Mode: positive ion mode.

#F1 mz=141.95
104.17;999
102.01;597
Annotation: Likely inorganic or metal-containing ion. A better scan would help confirm this. Estimated probability 0.75. Elutes at 36 s. Collision energy 15.

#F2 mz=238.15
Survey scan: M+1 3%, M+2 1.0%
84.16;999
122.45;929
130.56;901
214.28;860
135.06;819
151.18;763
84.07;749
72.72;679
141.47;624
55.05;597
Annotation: Likely multiply charged ion. This ion alone may not settle the call. Estimated probability 0.90. Elutes at 357 s. Collision energy 15.

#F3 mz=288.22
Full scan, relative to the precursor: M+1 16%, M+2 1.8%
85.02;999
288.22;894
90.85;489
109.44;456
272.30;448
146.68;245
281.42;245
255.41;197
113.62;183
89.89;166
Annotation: Ion formula probably C15H30NO4+. A better scan would help confirm this. Elutes at 541 s. Collision energy 15.

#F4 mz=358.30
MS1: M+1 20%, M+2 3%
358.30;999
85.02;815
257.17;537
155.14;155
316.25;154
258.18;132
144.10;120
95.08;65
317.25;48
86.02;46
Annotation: Ion formula probably C20H40NO4+. This spectrum alone may not be enough to confirm it. Elutes at 616 s. Collision energy 15.

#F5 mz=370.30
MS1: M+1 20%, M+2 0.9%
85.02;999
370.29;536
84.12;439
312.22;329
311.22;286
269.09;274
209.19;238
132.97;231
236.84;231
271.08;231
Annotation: Ion formula probably C21H40NO4+. This spectrum alone may not be enough to confirm it. Elutes at 633 s. Collision energy 15.

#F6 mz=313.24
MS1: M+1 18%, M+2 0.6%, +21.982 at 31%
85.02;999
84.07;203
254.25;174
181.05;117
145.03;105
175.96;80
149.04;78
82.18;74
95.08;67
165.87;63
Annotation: Ion formula probably C18H33O4+. This spectrum alone may not be enough to confirm it. Elutes at 643 s. Collision energy 15.

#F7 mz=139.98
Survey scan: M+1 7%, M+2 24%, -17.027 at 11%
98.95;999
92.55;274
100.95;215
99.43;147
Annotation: Likely inorganic or metal-containing ion. A better scan would help confirm this. Estimated probability 0.78. Elutes at 829 s. Collision energy 15.

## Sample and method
Mass spectrometer: Waters SYNAPT G2-S
